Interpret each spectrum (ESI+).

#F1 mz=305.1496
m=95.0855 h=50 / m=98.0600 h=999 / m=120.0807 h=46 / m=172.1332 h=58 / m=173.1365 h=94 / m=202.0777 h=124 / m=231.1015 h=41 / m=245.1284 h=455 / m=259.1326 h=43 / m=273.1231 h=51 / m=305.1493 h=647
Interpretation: Tentative composition C16H21N2O4+. Estimated probability 0.75. tR 259 s.
Annotated peaks: m/z 95.0855 C7H11+ | m/z 98.0600 C5H8NO+ | m/z 120.0807 C8H10N+ | m/z 231.1015 C14H15O3+ (C2H6N2O lost) | m/z 245.1284 C14H17N2O2+ (C2H4O2 lost) | m/z 273.1231 C15H17N2O3+ (CH4O lost) | m/z 305.1493 C16H21N2O4+ (precursor)

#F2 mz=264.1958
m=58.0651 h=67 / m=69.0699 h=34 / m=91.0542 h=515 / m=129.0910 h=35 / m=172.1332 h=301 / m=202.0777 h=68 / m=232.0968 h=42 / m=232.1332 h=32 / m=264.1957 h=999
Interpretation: Ion C16H26NO2+, likely [M]+ of C16H26NO2; structure open. Estimated probability 0.74. tR 261 s.
Ranked candidates for C16H26NO2 [M]+: COC(=O)CCCCC[N+](C)(C)Cc1ccccc1 (in silico), p=0.07 | C[N+](C)(CCCCCCC(=O)O)Cc1ccccc1 (in silico), p=0.04 | other, p=0.89
Annotated peaks: m/z 58.0651 C3H8N+ | m/z 69.0699 C5H9+ | m/z 91.0542 C7H7+ | m/z 129.0910 C7H13O2+ | m/z 172.1332 C9H18NO2+ (C7H8 lost) | m/z 264.1957 C16H26NO2+ (precursor)

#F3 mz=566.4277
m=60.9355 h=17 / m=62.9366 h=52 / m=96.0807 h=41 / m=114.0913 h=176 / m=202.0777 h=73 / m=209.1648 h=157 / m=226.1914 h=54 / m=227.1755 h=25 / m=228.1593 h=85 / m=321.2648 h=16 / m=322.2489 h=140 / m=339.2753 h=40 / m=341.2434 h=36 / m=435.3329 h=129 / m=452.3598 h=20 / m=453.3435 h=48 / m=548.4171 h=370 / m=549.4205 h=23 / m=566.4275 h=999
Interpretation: [M+H]+ of C30H55N5O5; best candidate, uncertain: O=C1CCCCCNC(=O)CCCCCNC(=O)CCCCCNC(=O)CCCCCNC(=O)CCCCCN1. Estimated probability 0.57. tR 262 s.
Ranked candidates for C30H55N5O5 [M+H]+: O=C1CCCCCNC(=O)CCCCCNC(=O)CCCCCNC(=O)CCCCCNC(=O)CCCCCN1, p=0.57 | other, p=0.43
Annotated peaks: m/z 96.0807 C6H10N+ | m/z 114.0913 C6H12NO+ | m/z 209.1648 C12H21N2O+ | m/z 226.1914 C12H24N3O+ | m/z 227.1755 C12H23N2O2+ | m/z 228.1593 C12H22NO3+ | m/z 321.2648 C18H33N4O+ | m/z 322.2489 C18H32N3O2+ | m/z 339.2753 C18H35N4O2+ | m/z 341.2434 C18H33N2O4+ | m/z 435.3329 C24H43N4O3+ | m/z 452.3598 C24H46N5O3+ | m/z 453.3435 C24H45N4O4+ | m/z 548.4171 C30H54N5O4+ (H2O lost) | m/z 566.4275 C30H56N5O5+ (precursor)

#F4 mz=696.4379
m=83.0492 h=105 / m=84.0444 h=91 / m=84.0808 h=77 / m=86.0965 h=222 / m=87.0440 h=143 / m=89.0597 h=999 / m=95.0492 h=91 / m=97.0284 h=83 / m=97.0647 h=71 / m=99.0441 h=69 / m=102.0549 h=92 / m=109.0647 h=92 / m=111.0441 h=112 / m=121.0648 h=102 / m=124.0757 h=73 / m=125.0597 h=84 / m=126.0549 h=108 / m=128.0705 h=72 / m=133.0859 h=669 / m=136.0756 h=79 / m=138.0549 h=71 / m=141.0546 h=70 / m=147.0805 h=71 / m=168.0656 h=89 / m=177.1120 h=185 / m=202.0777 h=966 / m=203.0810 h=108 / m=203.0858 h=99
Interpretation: Tentative composition C30H66NO16+. Estimated probability 0.74. tR 264 s.
Annotated peaks: m/z 83.0492 C5H7O+ | m/z 87.0440 C4H7O2+ | m/z 89.0597 C4H9O2+ | m/z 95.0492 C6H7O+ | m/z 97.0284 C5H5O2+ | m/z 97.0647 C6H9O+ | m/z 99.0441 C5H7O2+ | m/z 109.0647 C7H9O+ | m/z 111.0441 C6H7O2+ | m/z 121.0648 C8H9O+ | m/z 125.0597 C7H9O2+ | m/z 133.0859 C6H13O3+ | m/z 141.0546 C7H9O3+ | m/z 147.0805 C10H11O+ | m/z 168.0656 C8H10NO3+ | m/z 177.1120 C8H17O4+ | m/z 203.0858 C16H11+

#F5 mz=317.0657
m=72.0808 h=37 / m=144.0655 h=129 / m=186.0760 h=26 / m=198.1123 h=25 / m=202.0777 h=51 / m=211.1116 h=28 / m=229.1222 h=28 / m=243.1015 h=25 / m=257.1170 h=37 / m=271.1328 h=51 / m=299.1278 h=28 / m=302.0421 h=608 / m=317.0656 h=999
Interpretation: Tentative composition C16H13O7+. Estimated probability 0.85. tR 264 s.
Annotated peaks: m/z 302.0421 C15H10O7+• | m/z 317.0656 C16H13O7+ (precursor)

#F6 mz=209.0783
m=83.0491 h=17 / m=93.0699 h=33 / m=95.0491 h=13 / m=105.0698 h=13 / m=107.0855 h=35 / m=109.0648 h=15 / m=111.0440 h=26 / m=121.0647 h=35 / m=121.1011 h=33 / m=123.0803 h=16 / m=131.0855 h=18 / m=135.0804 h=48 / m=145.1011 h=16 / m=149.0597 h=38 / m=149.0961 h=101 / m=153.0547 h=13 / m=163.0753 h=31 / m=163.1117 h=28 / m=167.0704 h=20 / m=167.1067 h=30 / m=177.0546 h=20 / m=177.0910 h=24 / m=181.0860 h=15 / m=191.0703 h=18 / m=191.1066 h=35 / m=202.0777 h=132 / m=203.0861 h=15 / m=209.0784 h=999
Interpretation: Tentative composition C9H14NaO4+. tR 266 s.

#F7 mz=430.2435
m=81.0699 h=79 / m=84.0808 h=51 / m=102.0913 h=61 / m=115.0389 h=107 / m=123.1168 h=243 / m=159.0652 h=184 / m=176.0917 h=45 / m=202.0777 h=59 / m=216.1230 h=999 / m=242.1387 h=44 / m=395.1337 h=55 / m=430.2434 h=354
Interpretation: Tentatively COC(=O)CCC(=O)OCCN1C(C)(C)CC(OC(=O)CCC(=O)OC)CC1(C)C or a related isomer (C21H35NO8, [M+H]+). Likely class: Carboxylic acids and derivatives. Estimated probability 0.52. tR 269 s.
Ranked candidates for C21H35NO8 [M+H]+: COC(=O)CCC(=O)OCCN1C(C)(C)CC(OC(=O)CCC(=O)OC)CC1(C)C, p=0.27 | CC1(C)CC(OC(=O)CCCC(=O)O)CC(C)(C)N1CCOC(=O)CCCC(=O)O (in silico), p=0.03 | other, p=0.70
Annotated peaks: m/z 81.0699 C6H9+ | m/z 84.0808 C5H10N+ | m/z 102.0913 C5H12NO+ | m/z 115.0389 C5H7O3+ | m/z 123.1168 C9H15+ | m/z 159.0652 C7H11O4+ | m/z 176.0917 C7H14NO4+ | m/z 216.1230 C10H18NO4+ | m/z 242.1387 C12H20NO4+ | m/z 430.2434 C21H36NO8+ (precursor)

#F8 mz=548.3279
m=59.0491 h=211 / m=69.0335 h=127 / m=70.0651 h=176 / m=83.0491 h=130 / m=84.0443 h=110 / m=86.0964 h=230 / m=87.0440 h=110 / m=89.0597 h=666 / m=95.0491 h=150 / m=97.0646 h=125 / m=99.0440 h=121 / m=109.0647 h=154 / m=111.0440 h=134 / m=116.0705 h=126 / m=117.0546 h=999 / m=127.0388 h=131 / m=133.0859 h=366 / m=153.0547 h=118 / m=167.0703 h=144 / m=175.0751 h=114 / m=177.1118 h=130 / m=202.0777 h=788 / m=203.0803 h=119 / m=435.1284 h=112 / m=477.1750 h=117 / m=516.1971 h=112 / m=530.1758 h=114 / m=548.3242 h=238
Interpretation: Tentative composition C23H50NO13+. Likely class: Carboxylic acids and derivatives. A better scan would help confirm this. Estimated probability 0.89. tR 271 s.
Annotated peaks: m/z 59.0491 C3H7O+ | m/z 69.0335 C4H5O+ | m/z 83.0491 C5H7O+ | m/z 87.0440 C4H7O2+ | m/z 89.0597 C4H9O2+ | m/z 95.0491 C6H7O+ | m/z 97.0646 C6H9O+ | m/z 99.0440 C5H7O2+ | m/z 109.0647 C7H9O+ | m/z 111.0440 C6H7O2+ | m/z 117.0546 C5H9O3+ | m/z 127.0388 C6H7O3+ | m/z 133.0859 C6H13O3+ | m/z 153.0547 C8H9O3+ | m/z 167.0703 C9H11O3+ | m/z 175.0751 C11H11O2+ | m/z 177.1118 C8H17O4+ | m/z 548.3242 C23H50NO13+ (precursor)

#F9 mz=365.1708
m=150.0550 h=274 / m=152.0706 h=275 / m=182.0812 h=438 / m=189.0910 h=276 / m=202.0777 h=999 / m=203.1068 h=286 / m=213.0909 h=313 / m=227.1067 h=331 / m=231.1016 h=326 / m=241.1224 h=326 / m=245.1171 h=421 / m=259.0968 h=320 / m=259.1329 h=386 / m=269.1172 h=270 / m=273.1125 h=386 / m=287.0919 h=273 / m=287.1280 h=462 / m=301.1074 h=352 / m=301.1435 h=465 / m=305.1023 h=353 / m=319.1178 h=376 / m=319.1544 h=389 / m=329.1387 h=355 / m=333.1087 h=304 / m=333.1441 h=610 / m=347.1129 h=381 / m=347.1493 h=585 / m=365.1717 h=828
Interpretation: Tentative composition C18H25N2O6+. A better scan would help confirm this. Estimated probability 0.86. tR 273 s.
Annotated peaks: m/z 150.0550 C8H8NO2+ | m/z 152.0706 C8H10NO2+ | m/z 182.0812 C9H12NO3+ | m/z 189.0910 C12H13O2+ | m/z 203.1068 C13H15O2+ | m/z 213.0909 C14H13O2+ | m/z 227.1067 C15H15O2+ | m/z 231.1016 C14H15O3+ | m/z 241.1224 C16H17O2+ | m/z 245.1171 C15H17O3+ | m/z 259.0968 C15H15O4+ | m/z 259.1329 C16H19O3+ | m/z 269.1172 C17H17O3+ (CH8N2O3 lost) | m/z 273.1125 C16H17O4+ (C2H8N2O2 lost) | m/z 287.0919 C16H15O5+ (C2H10N2O lost) | m/z 287.1280 C17H19O4+ (CH6N2O2 lost) | m/z 301.1074 C17H17O5+ (CH8N2O lost) | m/z 305.1023 C16H17O6+ (C2H8N2 lost) | m/z 319.1178 C17H19O6+ (CH6N2 lost) | m/z 333.1441 C17H21N2O5+ (CH4O lost) | m/z 365.1717 C18H25N2O6+ (precursor)

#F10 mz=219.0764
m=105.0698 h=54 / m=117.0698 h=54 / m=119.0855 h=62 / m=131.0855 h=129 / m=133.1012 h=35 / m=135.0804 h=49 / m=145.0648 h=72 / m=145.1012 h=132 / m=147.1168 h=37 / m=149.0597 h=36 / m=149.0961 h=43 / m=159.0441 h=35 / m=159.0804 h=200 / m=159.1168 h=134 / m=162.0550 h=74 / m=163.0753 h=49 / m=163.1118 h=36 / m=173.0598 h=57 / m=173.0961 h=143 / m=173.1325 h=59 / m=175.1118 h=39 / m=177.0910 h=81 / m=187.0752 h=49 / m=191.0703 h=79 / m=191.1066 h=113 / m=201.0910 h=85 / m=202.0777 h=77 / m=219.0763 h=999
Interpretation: Tentative composition C11H11N2O3+. tR 278 s.

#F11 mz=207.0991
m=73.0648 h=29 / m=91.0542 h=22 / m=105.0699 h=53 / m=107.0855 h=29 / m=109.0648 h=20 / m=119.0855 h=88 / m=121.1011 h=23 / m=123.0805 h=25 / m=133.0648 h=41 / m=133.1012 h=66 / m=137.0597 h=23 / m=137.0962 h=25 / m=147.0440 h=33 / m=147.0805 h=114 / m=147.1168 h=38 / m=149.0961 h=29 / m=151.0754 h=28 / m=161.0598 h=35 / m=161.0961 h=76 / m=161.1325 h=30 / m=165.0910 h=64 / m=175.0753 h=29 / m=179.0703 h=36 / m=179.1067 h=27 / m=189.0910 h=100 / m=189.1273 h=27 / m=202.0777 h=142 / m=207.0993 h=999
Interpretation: Tentative composition C10H16NaO3+. Estimated probability 0.72. tR 279 s.
Annotated peaks: m/z 73.0648 C4H9O+ | m/z 91.0542 C7H7+ | m/z 105.0699 C8H9+ | m/z 107.0855 C8H11+ | m/z 109.0648 C7H9O+ (C3H7NaO2 lost) | m/z 119.0855 C9H11+ (CH5NaO3 lost) | m/z 133.0648 C9H9O+ (CH7NaO2 lost) | m/z 133.1012 C10H13+ (H3NaO3 lost) | m/z 137.0597 C8H9O2+ (C2H7NaO lost) | m/z 137.0962 C9H13O+ (CH3NaO2 lost) | m/z 147.0805 C10H11O+ (H5NaO2 lost) | m/z 149.0961 C10H13O+ (H3NaO2 lost) | m/z 151.0754 C9H11O2+ (CH5NaO lost) | m/z 165.0910 C10H13O2+ (H3NaO lost) | m/z 207.0993 C10H16NaO3+ (precursor)

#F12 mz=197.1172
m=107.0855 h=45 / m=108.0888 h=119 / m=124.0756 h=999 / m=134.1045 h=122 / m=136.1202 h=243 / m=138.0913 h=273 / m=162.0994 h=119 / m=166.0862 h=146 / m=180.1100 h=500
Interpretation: Composition C11H17O3+; not identified further. A better scan would help confirm this. Some main peaks are unassigned, so the spectrum may be mixed. tR 280 s.

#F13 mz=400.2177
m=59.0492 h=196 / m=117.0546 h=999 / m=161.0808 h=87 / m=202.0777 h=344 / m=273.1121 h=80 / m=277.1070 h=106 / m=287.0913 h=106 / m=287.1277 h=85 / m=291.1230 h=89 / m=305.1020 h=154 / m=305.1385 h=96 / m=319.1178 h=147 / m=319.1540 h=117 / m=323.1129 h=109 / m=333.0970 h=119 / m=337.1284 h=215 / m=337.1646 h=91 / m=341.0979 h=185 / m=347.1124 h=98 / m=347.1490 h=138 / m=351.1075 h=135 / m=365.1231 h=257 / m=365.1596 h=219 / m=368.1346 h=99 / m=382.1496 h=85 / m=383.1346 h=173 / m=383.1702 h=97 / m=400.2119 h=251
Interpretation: Composition C16H34NO10+; not identified further. A better scan would help confirm this. tR 281 s.

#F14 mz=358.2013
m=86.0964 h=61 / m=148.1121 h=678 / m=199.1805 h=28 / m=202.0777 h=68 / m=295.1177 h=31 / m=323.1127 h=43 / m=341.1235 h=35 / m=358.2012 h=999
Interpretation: Tentative composition C21H28NO4+. This ion alone may not settle the call. Estimated probability 0.66. tR 281 s.
Annotated peaks: m/z 86.0964 C5H12N+ | m/z 148.1121 C10H14N+ | m/z 358.2012 C21H28NO4+ (precursor)

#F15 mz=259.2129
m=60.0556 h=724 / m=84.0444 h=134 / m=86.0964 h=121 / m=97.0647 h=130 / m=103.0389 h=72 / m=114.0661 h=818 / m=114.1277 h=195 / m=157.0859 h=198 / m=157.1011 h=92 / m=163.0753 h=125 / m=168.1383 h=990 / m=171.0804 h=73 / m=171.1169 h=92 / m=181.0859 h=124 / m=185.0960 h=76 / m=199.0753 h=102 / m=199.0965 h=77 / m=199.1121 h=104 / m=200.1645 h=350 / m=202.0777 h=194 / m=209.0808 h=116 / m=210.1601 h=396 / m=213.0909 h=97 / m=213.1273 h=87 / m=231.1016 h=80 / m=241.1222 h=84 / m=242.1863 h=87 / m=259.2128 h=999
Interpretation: Ranked ion formulas (unconfirmed): C12H27N4O2+ (59% of fragment height). If right, neutral C12H26N4O2, [M+H]+. Under C12H27N4O2+: assigned ions: 242.1863 C12H24N3O2+, 210.1601 C11H20N3O+, 200.1645 C11H22NO2+, 168.1383 C10H18NO+, 114.1277 C7H16N+, 114.0661 C4H8N3O+, 97.0647 C6H9O+, 86.0964 C5H12N+, 84.0444 C4H6NO+. tR 281 s.

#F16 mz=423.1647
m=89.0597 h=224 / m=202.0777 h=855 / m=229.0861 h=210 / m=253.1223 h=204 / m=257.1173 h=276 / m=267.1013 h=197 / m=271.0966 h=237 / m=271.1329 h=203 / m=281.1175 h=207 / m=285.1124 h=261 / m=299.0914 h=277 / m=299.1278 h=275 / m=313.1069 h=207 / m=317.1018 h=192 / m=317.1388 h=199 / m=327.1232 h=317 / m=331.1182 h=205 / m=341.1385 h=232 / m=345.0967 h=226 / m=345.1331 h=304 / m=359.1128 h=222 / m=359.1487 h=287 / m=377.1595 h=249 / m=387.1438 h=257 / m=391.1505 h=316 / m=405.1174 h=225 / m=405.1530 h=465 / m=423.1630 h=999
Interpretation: Neutral losses: H2O to 405.1530, 2 H2O to 387.1438, CH2O2 to 377.1595, CH2O2 + H2O to 359.1487. By mass alone: 89.0597 C4H9O2+. tR 282 s.

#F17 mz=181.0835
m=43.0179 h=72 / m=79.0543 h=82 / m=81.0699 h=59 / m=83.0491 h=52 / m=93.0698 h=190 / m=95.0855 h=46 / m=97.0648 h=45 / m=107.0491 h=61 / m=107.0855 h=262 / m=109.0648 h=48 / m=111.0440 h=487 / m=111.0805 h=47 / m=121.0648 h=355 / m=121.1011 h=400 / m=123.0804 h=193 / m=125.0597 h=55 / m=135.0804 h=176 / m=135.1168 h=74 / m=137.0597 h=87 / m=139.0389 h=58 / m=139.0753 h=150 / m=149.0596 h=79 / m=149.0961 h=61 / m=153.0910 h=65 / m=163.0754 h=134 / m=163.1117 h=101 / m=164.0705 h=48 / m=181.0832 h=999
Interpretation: Tentative composition C8H14NaO3+. Estimated probability 0.87. tR 283 s.
Annotated peaks: m/z 43.0179 C2H3O+ | m/z 79.0543 C6H7+ | m/z 81.0699 C6H9+ | m/z 83.0491 C5H7O+ (C3H7NaO2 lost) | m/z 93.0698 C7H9+ (CH5NaO3 lost) | m/z 95.0855 C7H11+ (CH3NaO3 lost) | m/z 97.0648 C6H9O+ (C2H5NaO2 lost) | m/z 107.0491 C7H7O+ (CH7NaO2 lost) | m/z 107.0855 C8H11+ (H3NaO3 lost) | m/z 109.0648 C7H9O+ (CH5NaO2 lost) | m/z 111.0440 C6H7O2+ (C2H7NaO lost) | m/z 111.0805 C7H11O+ (CH3NaO2 lost) | m/z 121.0648 C8H9O+ (H5NaO2 lost) | m/z 125.0597 C7H9O2+ (CH5NaO lost) | m/z 139.0753 C8H11O2+ (H3NaO lost) | m/z 181.0832 C8H14NaO3+ (precursor)

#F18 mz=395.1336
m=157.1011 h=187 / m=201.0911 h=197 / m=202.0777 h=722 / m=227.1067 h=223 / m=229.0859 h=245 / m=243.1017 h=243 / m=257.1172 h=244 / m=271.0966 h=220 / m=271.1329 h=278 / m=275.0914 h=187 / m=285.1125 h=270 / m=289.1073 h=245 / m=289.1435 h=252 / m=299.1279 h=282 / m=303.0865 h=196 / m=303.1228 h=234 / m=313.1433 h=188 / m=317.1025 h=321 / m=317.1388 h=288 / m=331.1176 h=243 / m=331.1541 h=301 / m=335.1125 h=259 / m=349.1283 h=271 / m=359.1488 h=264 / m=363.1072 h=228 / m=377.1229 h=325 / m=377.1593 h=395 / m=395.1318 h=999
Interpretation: Ion C19H23O9+, likely [M+H]+ of C19H22O9; structure open. Estimated probability 0.81. tR 284 s.
Annotated peaks: m/z 157.1011 C12H13+ | m/z 201.0911 C13H13O2+ | m/z 227.1067 C15H15O2+ | m/z 229.0859 C14H13O3+ | m/z 243.1017 C15H15O3+ | m/z 257.1172 C16H17O3+ | m/z 271.0966 C16H15O4+ | m/z 271.1329 C17H19O3+ | m/z 275.0914 C15H15O5+ | m/z 285.1125 C17H17O4+ | m/z 289.1073 C16H17O5+ | m/z 289.1435 C17H21O4+ | m/z 299.1279 C18H19O4+ (CH4O5 lost) | m/z 303.0865 C16H15O6+ (C3H8O3 lost) | m/z 303.1228 C17H19O5+ (C2H4O4 lost) | m/z 317.1025 C17H17O6+ (C2H6O3 lost) | m/z 317.1388 C18H21O5+ (CH2O4 lost) | m/z 331.1176 C18H19O6+ (CH2O2 + H2O lost) | m/z 335.1125 C17H19O7+ (C2H4O2 lost) | m/z 349.1283 C18H21O7+ (CH2O2 lost) | m/z 363.1072 C18H19O8+ (CH4O lost) | m/z 377.1229 C19H21O8+ (H2O lost) | m/z 395.1318 C19H23O9+ (precursor)

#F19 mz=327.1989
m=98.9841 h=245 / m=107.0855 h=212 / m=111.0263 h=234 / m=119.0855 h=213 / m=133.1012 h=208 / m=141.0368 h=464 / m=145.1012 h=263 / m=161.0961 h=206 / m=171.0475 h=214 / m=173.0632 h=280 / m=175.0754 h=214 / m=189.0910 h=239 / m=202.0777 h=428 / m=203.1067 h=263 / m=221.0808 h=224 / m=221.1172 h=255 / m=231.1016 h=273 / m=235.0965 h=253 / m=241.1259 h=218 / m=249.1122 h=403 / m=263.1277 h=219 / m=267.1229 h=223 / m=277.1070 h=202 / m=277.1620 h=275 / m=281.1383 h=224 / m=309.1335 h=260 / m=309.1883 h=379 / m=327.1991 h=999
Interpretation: Composition C18H31O3S+; not identified further. A better scan would help confirm this. Estimated probability 0.95. tR 292 s.
Annotated peaks: m/z 107.0855 C8H11+ | m/z 111.0263 C6H7S+ | m/z 119.0855 C9H11+ | m/z 133.1012 C10H13+ | m/z 141.0368 C7H9OS+ | m/z 145.1012 C11H13+ | m/z 161.0961 C11H13O+ | m/z 171.0475 C8H11O2S+ | m/z 173.0632 C8H13O2S+ | m/z 175.0754 C11H11O2+ | m/z 221.1172 C13H17O3+ | m/z 241.1259 C13H21O2S+ (C5H10O lost) | m/z 277.1620 C17H25OS+ (CH6O2 lost) | m/z 309.1883 C18H29O2S+ (H2O lost) | m/z 327.1991 C18H31O3S+ (precursor)

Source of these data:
Source given for the study: environmental samples
Study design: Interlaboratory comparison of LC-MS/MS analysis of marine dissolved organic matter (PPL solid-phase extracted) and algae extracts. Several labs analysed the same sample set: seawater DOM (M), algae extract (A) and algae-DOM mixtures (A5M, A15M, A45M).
Sample: extract: PPL solid-phase extraction; method: laboratory 19; material: algae extract 15% in marine DOM
Data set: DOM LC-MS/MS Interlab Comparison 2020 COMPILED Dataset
